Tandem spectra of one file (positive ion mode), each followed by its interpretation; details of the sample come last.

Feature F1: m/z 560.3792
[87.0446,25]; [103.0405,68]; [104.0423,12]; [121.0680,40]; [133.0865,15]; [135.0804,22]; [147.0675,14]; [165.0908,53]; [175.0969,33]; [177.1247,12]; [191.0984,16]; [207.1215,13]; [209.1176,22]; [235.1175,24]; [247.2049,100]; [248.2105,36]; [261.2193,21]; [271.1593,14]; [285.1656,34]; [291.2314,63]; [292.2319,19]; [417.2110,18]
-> Small ions: 135.0804 C9H11O+, 133.0865 C6H13O3+, 87.0446 C4H7O2+. Retention time: 421 s.

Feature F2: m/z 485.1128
[134.9969,3]; [196.9360,3]; [209.0281,5]; [223.0656,14]; [224.0632,4]; [225.0577,18] "C11H13O3S+"; [226.0424,4]; [227.0422,23]; [228.0304,3] "C7H9F3NO2S+"; [283.0430,5] "C16H11O3S+"; [284.1379,3]; [285.0484,4]; [286.0113,3]; [288.0083,5]; [299.0591,4]; [300.0602,15]; [300.0951,3]; [301.0623,16]; [302.0626,8]; [357.0570,3]; [410.7638,4]; [485.1117,100] "precursor"
-> Tentative composition C23H21F3N2NaO3S+. Another ion of the same compound would help confirm this. Retention time: 458 s.

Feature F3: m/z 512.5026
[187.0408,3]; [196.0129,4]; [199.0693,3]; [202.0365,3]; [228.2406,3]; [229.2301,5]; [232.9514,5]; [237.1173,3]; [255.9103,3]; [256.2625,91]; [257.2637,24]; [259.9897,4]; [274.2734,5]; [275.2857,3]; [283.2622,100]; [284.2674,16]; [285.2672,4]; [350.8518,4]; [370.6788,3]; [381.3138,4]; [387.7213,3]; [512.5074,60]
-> Tentative formulas, best first: C32H66NO3+ 0.65. Top candidate: [M+H]+ of C32H65NO3. Assuming C32H66NO3+: assigned ions: 283.2622 C18H35O2+, 274.2734 C16H36NO2+, 256.2625 C16H34NO+. Retention time: 520 s.

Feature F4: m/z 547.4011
[90.9818,6]; [110.0317,5]; [147.0480,4]; [180.8704,4]; [193.0137,100] "C9H5O5+"; [194.0196,10]; [210.8154,4]; [211.0233,18] "C9H7O6+"; [212.0276,4]; [213.0257,4]; [236.9912,5]; [253.1081,5]; [305.1386,95] "C17H21O5+"; [306.1423,9]; [323.1521,17]; [384.1380,4]; [489.3754,4]
-> Likely formula C33H54O6 ([M+H]+, ion C33H55O6+). Likely class: Benzene and substituted derivatives. Retention time: 623 s.
Structure candidates for C33H54O6 [M+H]+, most likely first: 0.27 Tris(2-ethylhexyl)trimellitate, CCCCC(CC)COC(=O)c1ccc(C(=O)OCC(CC)CCCC)c(C(=O)OCC(CC)CCCC)c1 | 0.19 trioctyl benzene-1,2,4-tricarboxylate, CCCCCCCCOC(=O)c1ccc(C(=O)OCCCCCCCC)c(C(=O)OCCCCCCCC)c1 | 0.05 tris(6-methylheptyl) benzene-1,2,4-tricarboxylate, CC(C)CCCCCOC(=O)c1ccc(C(=O)OCCCCCC(C)C)c(C(=O)OCCCCCC(C)C)c1 | 0.04 trioctan-2-yl benzene-1,2,4-tricarboxylate, CCCCCCC(C)OC(=O)c1ccc(C(=O)OC(C)CCCCCC)c(C(=O)OC(C)CCCCCC)c1 | 0.45 none of these

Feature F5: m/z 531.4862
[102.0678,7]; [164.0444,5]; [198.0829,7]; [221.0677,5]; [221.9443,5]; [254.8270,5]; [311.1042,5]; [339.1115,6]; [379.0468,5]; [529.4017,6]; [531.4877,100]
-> Composition C32H64N2NaO2+; not identified further. Another ion of the same compound would help confirm this. Retention time: 625 s.

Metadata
MS platform: impact
Sample metadata: method: C18 RP-UHPLC, Bruker Maxis Impact, positive ESI; run type: blank
Study: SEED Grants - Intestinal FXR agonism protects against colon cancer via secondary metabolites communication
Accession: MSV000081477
